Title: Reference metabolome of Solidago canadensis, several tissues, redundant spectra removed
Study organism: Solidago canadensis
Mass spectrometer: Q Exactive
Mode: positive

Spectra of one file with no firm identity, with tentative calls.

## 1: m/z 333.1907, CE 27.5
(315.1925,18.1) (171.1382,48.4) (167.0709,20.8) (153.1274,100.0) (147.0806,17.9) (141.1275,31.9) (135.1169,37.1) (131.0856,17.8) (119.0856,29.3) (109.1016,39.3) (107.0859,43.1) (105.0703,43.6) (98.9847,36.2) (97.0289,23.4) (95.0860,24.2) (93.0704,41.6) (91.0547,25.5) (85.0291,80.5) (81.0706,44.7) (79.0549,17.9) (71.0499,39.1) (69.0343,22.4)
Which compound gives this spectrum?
Mass differences fit C6H10O5 to 171.1382, C6H12O6 to 153.1274. Small ions: 171.1382 C10H19O2+, 153.1274 C10H17O+, 141.1275 C9H17O+, 135.1169 C10H15+, 131.0856 C10H11+, 119.0856 C9H11+, 109.1016 C8H13+, 107.0859 C8H11+, 105.0703 C8H9+, 97.0289 C5H5O2+, 95.0860 C7H11+, 93.0704 C7H9+, 91.0547 C7H7+, 85.0291 C4H5O2+, 81.0706 C6H9+, 79.0549 C6H7+, 71.0499 C4H7O+. Formula: undetermined. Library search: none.

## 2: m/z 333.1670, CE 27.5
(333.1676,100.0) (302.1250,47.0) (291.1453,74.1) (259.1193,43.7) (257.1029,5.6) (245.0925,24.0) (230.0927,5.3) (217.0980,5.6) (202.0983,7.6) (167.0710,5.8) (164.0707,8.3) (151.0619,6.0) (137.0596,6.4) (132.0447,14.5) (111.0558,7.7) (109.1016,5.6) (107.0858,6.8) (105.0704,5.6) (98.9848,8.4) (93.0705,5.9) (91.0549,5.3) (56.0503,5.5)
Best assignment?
Best ion formula, uncertain: C15H21N6O3+.
Assigned peaks: m/z 56.0503 C3H6N+; m/z 91.0549 C7H7+; m/z 93.0705 C7H9+; m/z 105.0704 C8H9+; m/z 107.0858 C8H11+; m/z 109.1016 C8H13+; m/z 111.0558 C5H7N2O+; m/z 132.0447 C8H6NO+; m/z 137.0596 C8H9O2+ loss of C7H12N6O; m/z 151.0619 C6H7N4O+ loss of C9H14N2O2; m/z 164.0707 C9H10NO2+ loss of C6H11N5O; m/z 167.0710 C9H11O3+ loss of C6H10N6; m/z 202.0983 C11H12N3O+ loss of C4H9N3O2; m/z 217.0980 C12H13N2O2+ loss of C3H8N4O; m/z 230.0927 C12H12N3O2+ loss of C3H9N3O; m/z 245.0925 C13H13N2O3+ loss of C2H8N4; m/z 259.1193 C13H15N4O2+ loss of C2H6N2O; m/z 291.1453 C14H19N4O3+ loss of CH2N2; m/z 302.1250 C14H16N5O3+ loss of CH5N; m/z 333.1676 C15H21N6O3+ precursor

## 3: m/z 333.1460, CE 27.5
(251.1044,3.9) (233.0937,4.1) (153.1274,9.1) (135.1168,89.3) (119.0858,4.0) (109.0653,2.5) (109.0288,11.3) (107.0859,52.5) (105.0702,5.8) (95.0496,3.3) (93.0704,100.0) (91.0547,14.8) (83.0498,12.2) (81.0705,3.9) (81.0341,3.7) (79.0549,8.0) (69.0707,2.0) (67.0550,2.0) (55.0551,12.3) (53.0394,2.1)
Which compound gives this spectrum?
Small ions: 153.1274 C10H17O+, 135.1168 C10H15+, 109.0288 C6H5O2+, 107.0859 C8H11+, 105.0702 C8H9+, 93.0704 C7H9+, 91.0547 C7H7+, 83.0498 C5H7O+, 79.0549 C6H7+. Tentative formulas, best first: C15H26O6P+, score 0.32. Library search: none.

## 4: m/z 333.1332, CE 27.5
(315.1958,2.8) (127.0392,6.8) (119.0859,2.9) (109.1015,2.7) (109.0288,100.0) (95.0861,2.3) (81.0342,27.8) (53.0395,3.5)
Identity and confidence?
C18H21O6+; most likely C18H20O6 as [M+H]+. No structure assigned.
Assigned peaks: m/z 81.0342 C5H5O+; m/z 109.0288 C6H5O2+; m/z 127.0392 C6H7O3+

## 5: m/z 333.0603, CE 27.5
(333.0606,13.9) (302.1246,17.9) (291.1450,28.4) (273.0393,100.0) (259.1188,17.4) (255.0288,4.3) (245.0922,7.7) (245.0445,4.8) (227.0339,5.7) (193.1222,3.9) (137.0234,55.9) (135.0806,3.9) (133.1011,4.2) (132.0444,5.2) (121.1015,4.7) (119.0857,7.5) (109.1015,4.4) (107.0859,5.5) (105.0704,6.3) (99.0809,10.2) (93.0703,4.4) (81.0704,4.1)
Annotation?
C16H13O8+; most likely C16H12O8 as [M+H]+. No structure assigned.
Assigned peaks: m/z 105.0704 C8H9+; m/z 137.0234 C7H5O3+ loss of C9H8O5; m/z 227.0339 C13H7O4+ loss of C3H6O4; m/z 245.0445 C13H9O5+ loss of C3H4O3; m/z 273.0393 C14H9O6+ loss of C2H4O2; m/z 333.0606 C16H13O8+ precursor

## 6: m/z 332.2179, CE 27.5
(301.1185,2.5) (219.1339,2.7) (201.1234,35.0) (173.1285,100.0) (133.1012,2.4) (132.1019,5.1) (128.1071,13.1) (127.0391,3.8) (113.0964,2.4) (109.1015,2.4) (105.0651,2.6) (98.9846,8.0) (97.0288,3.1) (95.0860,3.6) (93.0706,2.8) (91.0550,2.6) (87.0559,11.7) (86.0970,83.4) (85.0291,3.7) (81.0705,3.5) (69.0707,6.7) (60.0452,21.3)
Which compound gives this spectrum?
Tentatively Ser-Ile-Leu, CCC(C)C(NC(=O)C(N)CO)C(=O)NC(CC(C)C)C(=O)O or a related isomer (C15H29N3O5, [M+H]+). Likely class: Carboxylic acids and derivatives.
Assigned peaks: m/z 60.0452 C2H6NO+; m/z 69.0707 C5H9+; m/z 86.0970 C5H12N+; m/z 87.0559 C3H7N2O+; m/z 128.1071 C7H14NO+; m/z 132.1019 C6H14NO2+; m/z 173.1285 C8H17N2O2+ loss of C7H13NO3; m/z 201.1234 C9H17N2O3+ loss of C6H13NO2
Possible structures for C15H29N3O5 [M+H]+ (probability): Ser-Ile-Ile, CCC(C)C(NC(=O)C(NC(=O)C(N)CO)C(C)CC)C(=O)O, p=0.16; Ser-Ile-Leu, CCC(C)C(NC(=O)C(N)CO)C(=O)NC(CC(C)C)C(=O)O, p=0.10; Ser-Leu-Leu, CC(C)CC(NC(=O)C(CC(C)C)NC(=O)C(N)CO)C(=O)O, p=0.04; Ser-Leu-Ile, CCC(C)C(NC(=O)C(CC(C)C)NC(=O)C(N)CO)C(=O)O, p=0.04; none of these, p=0.66

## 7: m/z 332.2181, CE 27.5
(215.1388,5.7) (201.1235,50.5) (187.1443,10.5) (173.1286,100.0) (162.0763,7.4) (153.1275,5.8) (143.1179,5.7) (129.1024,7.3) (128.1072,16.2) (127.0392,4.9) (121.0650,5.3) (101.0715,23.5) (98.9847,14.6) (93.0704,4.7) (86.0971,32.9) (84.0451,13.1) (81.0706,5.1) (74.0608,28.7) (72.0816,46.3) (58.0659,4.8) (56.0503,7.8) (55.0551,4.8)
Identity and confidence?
C15H30N3O5+; most likely C15H29N3O5 as [M+H]+. No structure assigned.
Assigned peaks: m/z 55.0551 C4H7+; m/z 56.0503 C3H6N+; m/z 58.0659 C3H8N+; m/z 72.0816 C4H10N+; m/z 74.0608 C3H8NO+; m/z 81.0706 C6H9+; m/z 84.0451 C4H6NO+; m/z 86.0971 C5H12N+; m/z 93.0704 C7H9+; m/z 101.0715 C4H9N2O+; m/z 121.0650 C8H9O+; m/z 127.0392 C6H7O3+; m/z 128.1072 C7H14NO+; m/z 129.1024 C6H13N2O+; m/z 143.1179 C7H15N2O+ loss of C8H15NO4; m/z 153.1275 C10H17O+ loss of C5H13N3O4; m/z 162.0763 C6H12NO4+ loss of C9H18N2O; m/z 173.1286 C8H17N2O2+ loss of C7H13NO3; m/z 187.1443 C9H19N2O2+ loss of C6H11NO3; m/z 201.1235 C9H17N2O3+ loss of C6H13NO2; m/z 215.1388 C10H19N2O3+ loss of C5H11NO2
Possible structures for C15H29N3O5 [M+H]+ (probability): Thr-Val-Leu, CC(C)CC(NC(=O)C(NC(=O)C(N)C(C)O)C(C)C)C(=O)O, p=0.20; Thr-Val-Ile, CCC(C)C(NC(=O)C(NC(=O)C(N)C(C)O)C(C)C)C(=O)O, p=0.14; none of these, p=0.66

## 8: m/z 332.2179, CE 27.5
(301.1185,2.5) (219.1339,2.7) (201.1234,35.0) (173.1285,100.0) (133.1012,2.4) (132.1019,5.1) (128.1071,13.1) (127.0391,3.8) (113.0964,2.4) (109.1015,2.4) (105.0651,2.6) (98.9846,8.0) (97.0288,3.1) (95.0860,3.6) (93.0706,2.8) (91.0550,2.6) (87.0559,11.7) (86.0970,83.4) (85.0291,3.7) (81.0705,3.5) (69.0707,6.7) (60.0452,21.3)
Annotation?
Tentatively Ser-Ile-Leu, CCC(C)C(NC(=O)C(N)CO)C(=O)NC(CC(C)C)C(=O)O or a related isomer (C15H29N3O5, [M+H]+). Likely class: Carboxylic acids and derivatives.
Assigned peaks: m/z 60.0452 C2H6NO+; m/z 69.0707 C5H9+; m/z 86.0970 C5H12N+; m/z 87.0559 C3H7N2O+; m/z 128.1071 C7H14NO+; m/z 132.1019 C6H14NO2+; m/z 173.1285 C8H17N2O2+ loss of C7H13NO3; m/z 201.1234 C9H17N2O3+ loss of C6H13NO2
Possible structures for C15H29N3O5 [M+H]+ (probability): Ser-Ile-Ile, CCC(C)C(NC(=O)C(NC(=O)C(N)CO)C(C)CC)C(=O)O, p=0.16; Ser-Ile-Leu, CCC(C)C(NC(=O)C(N)CO)C(=O)NC(CC(C)C)C(=O)O, p=0.10; Ser-Leu-Leu, CC(C)CC(NC(=O)C(CC(C)C)NC(=O)C(N)CO)C(=O)O, p=0.04; Ser-Leu-Ile, CCC(C)C(NC(=O)C(CC(C)C)NC(=O)C(N)CO)C(=O)O, p=0.04; none of these, p=0.66

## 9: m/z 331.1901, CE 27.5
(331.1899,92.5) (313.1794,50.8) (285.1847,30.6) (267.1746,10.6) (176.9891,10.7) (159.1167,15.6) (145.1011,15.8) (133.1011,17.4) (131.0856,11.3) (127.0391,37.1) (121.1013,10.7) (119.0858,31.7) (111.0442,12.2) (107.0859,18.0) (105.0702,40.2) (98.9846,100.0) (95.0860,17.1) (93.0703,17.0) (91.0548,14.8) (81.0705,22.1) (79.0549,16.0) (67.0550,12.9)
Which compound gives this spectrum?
Ion formula C20H27O4+; adduct and structure open.
Assigned peaks: m/z 67.0550 C5H7+; m/z 79.0549 C6H7+; m/z 81.0705 C6H9+; m/z 91.0548 C7H7+; m/z 93.0703 C7H9+; m/z 95.0860 C7H11+; m/z 105.0702 C8H9+; m/z 107.0859 C8H11+; m/z 111.0442 C6H7O2+; m/z 119.0858 C9H11+; m/z 121.1013 C9H13+; m/z 127.0391 C6H7O3+; m/z 131.0856 C10H11+; m/z 133.1011 C10H13+ loss of C10H14O4; m/z 145.1011 C11H13+ loss of C9H14O4; m/z 159.1167 C12H15+ loss of C8H12O4; m/z 267.1746 C19H23O+ loss of CH2O2 + H2O; m/z 285.1847 C19H25O2+ loss of CH2O2; m/z 331.1899 C20H27O4+ precursor

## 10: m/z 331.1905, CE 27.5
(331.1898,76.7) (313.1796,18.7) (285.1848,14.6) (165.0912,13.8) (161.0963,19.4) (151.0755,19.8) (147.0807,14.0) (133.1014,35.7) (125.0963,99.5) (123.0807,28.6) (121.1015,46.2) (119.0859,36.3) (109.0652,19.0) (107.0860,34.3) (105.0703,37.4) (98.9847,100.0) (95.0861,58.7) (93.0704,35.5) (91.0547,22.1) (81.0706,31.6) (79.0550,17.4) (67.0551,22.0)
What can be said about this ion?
Ion formula C20H27O4+; adduct and structure open.
Assigned peaks: m/z 67.0551 C5H7+; m/z 79.0550 C6H7+; m/z 81.0706 C6H9+; m/z 91.0547 C7H7+; m/z 93.0704 C7H9+; m/z 95.0861 C7H11+; m/z 105.0703 C8H9+; m/z 107.0860 C8H11+; m/z 109.0652 C7H9O+; m/z 119.0859 C9H11+; m/z 121.1015 C9H13+; m/z 123.0807 C8H11O+; m/z 125.0963 C8H13O+; m/z 133.1014 C10H13+ loss of C10H14O4; m/z 147.0807 C10H11O+ loss of C10H16O3; m/z 151.0755 C9H11O2+ loss of C11H16O2; m/z 161.0963 C11H13O+ loss of C9H14O3; m/z 165.0912 C10H13O2+ loss of C10H14O2; m/z 285.1848 C19H25O2+ loss of CH2O2; m/z 313.1796 C20H25O3+ loss of H2O; m/z 331.1898 C20H27O4+ precursor

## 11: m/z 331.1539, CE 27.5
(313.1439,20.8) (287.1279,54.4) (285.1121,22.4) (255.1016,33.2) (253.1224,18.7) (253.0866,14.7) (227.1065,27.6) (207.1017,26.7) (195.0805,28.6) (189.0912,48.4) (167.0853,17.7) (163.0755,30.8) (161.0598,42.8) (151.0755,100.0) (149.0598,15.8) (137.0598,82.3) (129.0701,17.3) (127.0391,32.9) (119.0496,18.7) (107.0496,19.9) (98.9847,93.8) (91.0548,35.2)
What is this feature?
C19H23O5+; most likely C19H22O5 as [M+H]+. No structure assigned.
Assigned peaks: m/z 91.0548 C7H7+; m/z 107.0496 C7H7O+; m/z 119.0496 C8H7O+; m/z 127.0391 C6H7O3+; m/z 129.0701 C10H9+; m/z 137.0598 C8H9O2+ loss of C11H14O3; m/z 149.0598 C9H9O2+ loss of C10H14O3; m/z 151.0755 C9H11O2+ loss of C10H12O3; m/z 161.0598 C10H9O2+ loss of C9H14O3; m/z 163.0755 C10H11O2+ loss of C9H12O3; m/z 167.0853 C13H11+ loss of C6H12O5; m/z 189.0912 C12H13O2+ loss of C7H10O3; m/z 195.0805 C14H11O+ loss of C5H12O4; m/z 207.1017 C12H15O3+ loss of C7H8O2; m/z 227.1065 C15H15O2+ loss of C4H8O3; m/z 253.0866 C16H13O3+ loss of C3H10O2; m/z 253.1224 C17H17O2+ loss of C2H6O3; m/z 255.1016 C16H15O3+ loss of C3H8O2; m/z 285.1121 C17H17O4+ loss of C2H6O; m/z 287.1279 C17H19O4+ loss of C2H4O; m/z 313.1439 C19H21O4+ loss of H2O

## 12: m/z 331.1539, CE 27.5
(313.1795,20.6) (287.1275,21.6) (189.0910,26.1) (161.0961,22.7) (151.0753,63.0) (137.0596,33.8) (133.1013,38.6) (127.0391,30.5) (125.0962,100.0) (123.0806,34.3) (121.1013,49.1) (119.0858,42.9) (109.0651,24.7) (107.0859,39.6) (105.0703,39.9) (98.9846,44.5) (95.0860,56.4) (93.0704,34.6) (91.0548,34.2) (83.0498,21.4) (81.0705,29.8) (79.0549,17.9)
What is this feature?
C19H23O5+; most likely C19H22O5 as [M+H]+. No structure assigned.
Assigned peaks: m/z 79.0549 C6H7+; m/z 81.0705 C6H9+; m/z 83.0498 C5H7O+; m/z 91.0548 C7H7+; m/z 93.0704 C7H9+; m/z 95.0860 C7H11+; m/z 105.0703 C8H9+; m/z 107.0859 C8H11+; m/z 109.0651 C7H9O+; m/z 119.0858 C9H11+; m/z 121.1013 C9H13+; m/z 123.0806 C8H11O+; m/z 125.0962 C8H13O+; m/z 127.0391 C6H7O3+; m/z 133.1013 C10H13+ loss of C9H10O5; m/z 137.0596 C8H9O2+ loss of C11H14O3; m/z 151.0753 C9H11O2+ loss of C10H12O3; m/z 161.0961 C11H13O+ loss of C8H10O4; m/z 189.0910 C12H13O2+ loss of C7H10O3; m/z 287.1275 C17H19O4+ loss of C2H4O
Possible structures for C19H22O5 [M+H]+ (probability): Gibberellin A4&A7, C=C1CC23CC1CCC2C12C=CC(O)C(C)(C(=O)O1)C2C3C(=O)O, p=0.08; (-)2 -epi-5-Deoxy-strigol, CC1=CC(OC=C2C(=O)OC3C4=C(CCCC4(C)C)CC23)OC1=O, p=0.04; none of these, p=0.88

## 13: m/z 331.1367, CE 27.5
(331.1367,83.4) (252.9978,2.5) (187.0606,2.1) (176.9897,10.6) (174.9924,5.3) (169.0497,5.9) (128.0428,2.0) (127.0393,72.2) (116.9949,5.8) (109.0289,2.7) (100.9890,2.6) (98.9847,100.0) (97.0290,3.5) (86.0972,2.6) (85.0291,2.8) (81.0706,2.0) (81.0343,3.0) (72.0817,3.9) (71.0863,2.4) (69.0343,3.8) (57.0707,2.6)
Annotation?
Small ions: 127.0393 C6H7O3+. Tentative formulas, best first: C13H24NaO8+, score 0.31. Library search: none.

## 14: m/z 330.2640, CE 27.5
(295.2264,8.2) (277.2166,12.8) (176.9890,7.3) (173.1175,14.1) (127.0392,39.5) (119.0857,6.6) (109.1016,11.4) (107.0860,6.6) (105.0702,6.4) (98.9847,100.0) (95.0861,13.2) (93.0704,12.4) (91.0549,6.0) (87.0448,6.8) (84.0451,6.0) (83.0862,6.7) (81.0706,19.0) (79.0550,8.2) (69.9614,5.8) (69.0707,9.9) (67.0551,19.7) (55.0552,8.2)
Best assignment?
C18H36NO4+; most likely C18H32O4 as [M+NH4]+. No structure assigned.
Assigned peaks: m/z 55.0552 C4H7+; m/z 67.0551 C5H7+; m/z 69.0707 C5H9+; m/z 79.0550 C6H7+; m/z 81.0706 C6H9+; m/z 83.0862 C6H11+; m/z 87.0448 C4H7O2+; m/z 91.0549 C7H7+; m/z 93.0704 C7H9+; m/z 95.0861 C7H11+; m/z 105.0702 C8H9+; m/z 107.0860 C8H11+; m/z 109.1016 C8H13+; m/z 119.0857 C9H11+; m/z 127.0392 C6H7O3+; m/z 173.1175 C9H17O3+ loss of C9H19NO; m/z 277.2166 C18H29O2+ loss of 2 H2O + NH3; m/z 295.2264 C18H31O3+ loss of H2O + NH3

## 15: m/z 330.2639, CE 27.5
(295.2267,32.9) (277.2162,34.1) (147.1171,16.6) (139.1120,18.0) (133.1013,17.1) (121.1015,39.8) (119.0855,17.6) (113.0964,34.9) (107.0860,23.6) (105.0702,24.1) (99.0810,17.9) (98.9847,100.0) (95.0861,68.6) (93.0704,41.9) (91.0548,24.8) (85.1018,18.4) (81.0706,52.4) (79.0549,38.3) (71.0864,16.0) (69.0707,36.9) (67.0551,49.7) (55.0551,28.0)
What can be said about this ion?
C18H36NO4+; most likely C18H32O4 as [M+NH4]+. No structure assigned.
Assigned peaks: m/z 55.0551 C4H7+; m/z 67.0551 C5H7+; m/z 69.0707 C5H9+; m/z 71.0864 C5H11+; m/z 79.0549 C6H7+; m/z 81.0706 C6H9+; m/z 85.1018 C6H13+; m/z 91.0548 C7H7+; m/z 93.0704 C7H9+; m/z 95.0861 C7H11+; m/z 99.0810 C6H11O+; m/z 105.0702 C8H9+; m/z 107.0860 C8H11+; m/z 113.0964 C7H13O+; m/z 119.0855 C9H11+; m/z 121.1015 C9H13+; m/z 133.1013 C10H13+ loss of C8H23NO4; m/z 139.1120 C9H15O+ loss of C9H21NO3; m/z 147.1171 C11H15+ loss of C7H21NO4; m/z 277.2162 C18H29O2+ loss of 2 H2O + NH3; m/z 295.2267 C18H31O3+ loss of H2O + NH3

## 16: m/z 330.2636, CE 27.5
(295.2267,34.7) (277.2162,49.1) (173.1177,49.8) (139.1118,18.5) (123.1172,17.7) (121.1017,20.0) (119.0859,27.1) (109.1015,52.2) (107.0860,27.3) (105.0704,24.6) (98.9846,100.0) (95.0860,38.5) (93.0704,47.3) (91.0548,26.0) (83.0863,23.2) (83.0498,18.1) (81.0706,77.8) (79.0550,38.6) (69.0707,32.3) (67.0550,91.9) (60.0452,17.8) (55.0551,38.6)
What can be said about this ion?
C18H36NO4+; most likely C18H32O4 as [M+NH4]+. No structure assigned.
Assigned peaks: m/z 55.0551 C4H7+; m/z 67.0550 C5H7+; m/z 69.0707 C5H9+; m/z 79.0550 C6H7+; m/z 81.0706 C6H9+; m/z 83.0498 C5H7O+; m/z 83.0863 C6H11+; m/z 91.0548 C7H7+; m/z 93.0704 C7H9+; m/z 95.0860 C7H11+; m/z 105.0704 C8H9+; m/z 107.0860 C8H11+; m/z 109.1015 C8H13+; m/z 119.0859 C9H11+; m/z 121.1017 C9H13+; m/z 123.1172 C9H15+; m/z 139.1118 C9H15O+ loss of C9H21NO3; m/z 173.1177 C9H17O3+ loss of C9H19NO; m/z 277.2162 C18H29O2+ loss of 2 H2O + NH3; m/z 295.2267 C18H31O3+ loss of H2O + NH3

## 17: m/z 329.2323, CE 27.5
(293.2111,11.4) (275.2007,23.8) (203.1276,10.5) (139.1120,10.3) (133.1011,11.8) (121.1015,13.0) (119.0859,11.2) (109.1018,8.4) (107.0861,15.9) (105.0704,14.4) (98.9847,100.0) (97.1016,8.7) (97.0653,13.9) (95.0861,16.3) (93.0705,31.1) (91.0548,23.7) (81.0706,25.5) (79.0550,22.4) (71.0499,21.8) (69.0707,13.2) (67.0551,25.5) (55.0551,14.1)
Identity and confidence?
Best ion formula, uncertain: C18H33O5+.
Assigned peaks: m/z 55.0551 C4H7+; m/z 67.0551 C5H7+; m/z 69.0707 C5H9+; m/z 71.0499 C4H7O+; m/z 79.0550 C6H7+; m/z 81.0706 C6H9+; m/z 91.0548 C7H7+; m/z 93.0705 C7H9+; m/z 95.0861 C7H11+; m/z 97.0653 C6H9O+; m/z 97.1016 C7H13+; m/z 105.0704 C8H9+; m/z 107.0861 C8H11+; m/z 109.1018 C8H13+; m/z 119.0859 C9H11+; m/z 121.1015 C9H13+; m/z 133.1011 C10H13+ loss of C8H20O5; m/z 139.1120 C9H15O+ loss of C9H18O4; m/z 203.1276 C10H19O4+ loss of C8H14O; m/z 275.2007 C18H27O2+ loss of 3 H2O; m/z 293.2111 C18H29O3+ loss of 2 H2O

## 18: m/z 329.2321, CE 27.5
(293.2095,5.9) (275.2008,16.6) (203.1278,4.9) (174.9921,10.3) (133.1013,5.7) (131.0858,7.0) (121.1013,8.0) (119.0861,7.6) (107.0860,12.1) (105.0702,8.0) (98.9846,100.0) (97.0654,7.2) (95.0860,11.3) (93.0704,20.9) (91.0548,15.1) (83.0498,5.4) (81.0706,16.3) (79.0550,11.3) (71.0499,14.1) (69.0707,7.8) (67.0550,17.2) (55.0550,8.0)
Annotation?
Best ion formula, uncertain: C18H33O5+.
Assigned peaks: m/z 55.0550 C4H7+; m/z 67.0550 C5H7+; m/z 69.0707 C5H9+; m/z 71.0499 C4H7O+; m/z 79.0550 C6H7+; m/z 81.0706 C6H9+; m/z 83.0498 C5H7O+; m/z 91.0548 C7H7+; m/z 93.0704 C7H9+; m/z 95.0860 C7H11+; m/z 97.0654 C6H9O+; m/z 105.0702 C8H9+; m/z 107.0860 C8H11+; m/z 119.0861 C9H11+; m/z 121.1013 C9H13+; m/z 131.0858 C10H11+ loss of C8H22O5; m/z 133.1013 C10H13+ loss of C8H20O5; m/z 203.1278 C10H19O4+ loss of C8H14O; m/z 275.2008 C18H27O2+ loss of 3 H2O

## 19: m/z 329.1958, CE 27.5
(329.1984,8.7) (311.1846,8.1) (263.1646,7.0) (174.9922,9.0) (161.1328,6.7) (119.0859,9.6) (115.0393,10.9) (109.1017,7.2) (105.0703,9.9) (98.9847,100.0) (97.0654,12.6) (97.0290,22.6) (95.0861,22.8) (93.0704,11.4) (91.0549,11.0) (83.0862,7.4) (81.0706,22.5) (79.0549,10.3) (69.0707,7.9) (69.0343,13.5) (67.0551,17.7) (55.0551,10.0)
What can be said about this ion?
Small ions: 161.1328 C12H17+, 119.0859 C9H11+, 115.0393 C5H7O3+, 109.1017 C8H13+, 105.0703 C8H9+, 97.0654 C6H9O+, 97.0290 C5H5O2+, 95.0861 C7H11+, 93.0704 C7H9+, 91.0549 C7H7+, 83.0862 C6H11+, 81.0706 C6H9+, 79.0549 C6H7+. Formula: undetermined. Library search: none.

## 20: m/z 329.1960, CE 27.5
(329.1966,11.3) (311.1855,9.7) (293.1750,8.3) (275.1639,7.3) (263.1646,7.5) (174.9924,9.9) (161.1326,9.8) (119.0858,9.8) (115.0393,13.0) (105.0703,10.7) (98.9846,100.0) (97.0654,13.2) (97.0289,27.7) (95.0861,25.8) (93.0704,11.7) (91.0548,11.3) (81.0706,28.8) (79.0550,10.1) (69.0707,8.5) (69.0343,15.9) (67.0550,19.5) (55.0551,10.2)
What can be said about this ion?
Small ions: 161.1326 C12H17+, 119.0858 C9H11+, 115.0393 C5H7O3+, 105.0703 C8H9+, 97.0654 C6H9O+, 97.0289 C5H5O2+, 95.0861 C7H11+, 93.0704 C7H9+, 91.0548 C7H7+, 81.0706 C6H9+, 79.0550 C6H7+. Formula: undetermined. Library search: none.

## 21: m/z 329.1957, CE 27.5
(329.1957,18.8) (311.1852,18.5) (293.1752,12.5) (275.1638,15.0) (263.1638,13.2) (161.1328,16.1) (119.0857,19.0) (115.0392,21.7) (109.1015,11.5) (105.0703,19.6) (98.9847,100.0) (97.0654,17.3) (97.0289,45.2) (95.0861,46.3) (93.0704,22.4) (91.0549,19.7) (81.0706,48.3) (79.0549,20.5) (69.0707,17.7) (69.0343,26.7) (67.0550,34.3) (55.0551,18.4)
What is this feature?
Mass differences fit H2O to 311.1852, 2 H2O to 293.1752, 3 H2O to 275.1638. Small ions: 161.1328 C12H17+, 119.0857 C9H11+, 115.0392 C5H7O3+, 109.1015 C8H13+, 105.0703 C8H9+, 97.0654 C6H9O+, 97.0289 C5H5O2+, 95.0861 C7H11+, 93.0704 C7H9+, 91.0549 C7H7+, 81.0706 C6H9+, 79.0549 C6H7+, 69.0707 C5H9+. Formula: undetermined. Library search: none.

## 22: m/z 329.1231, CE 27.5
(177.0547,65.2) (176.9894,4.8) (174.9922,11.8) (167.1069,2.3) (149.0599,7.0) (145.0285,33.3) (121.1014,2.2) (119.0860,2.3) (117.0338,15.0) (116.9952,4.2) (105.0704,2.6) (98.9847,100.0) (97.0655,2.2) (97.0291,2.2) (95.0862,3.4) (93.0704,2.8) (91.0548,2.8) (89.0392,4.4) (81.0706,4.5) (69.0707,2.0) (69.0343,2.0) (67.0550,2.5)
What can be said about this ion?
C15H21O8+; most likely C15H20O8 as [M+H]+. No structure assigned. Likely class: Cinnamic acids and derivatives.
Assigned peaks: m/z 81.0706 C6H9+; m/z 89.0392 C7H5+; m/z 117.0338 C8H5O+; m/z 145.0285 C9H5O2+ loss of C6H16O6; m/z 149.0599 C9H9O2+ loss of C6H12O6; m/z 177.0547 C10H9O3+ loss of C5H12O5
Possible structures for C15H20O8 [M+H]+ (probability): COc1cc(C=CC(=O)OCC(O)C(O)C(O)CO)ccc1O (in silico), p=0.20; none of these, p=0.80
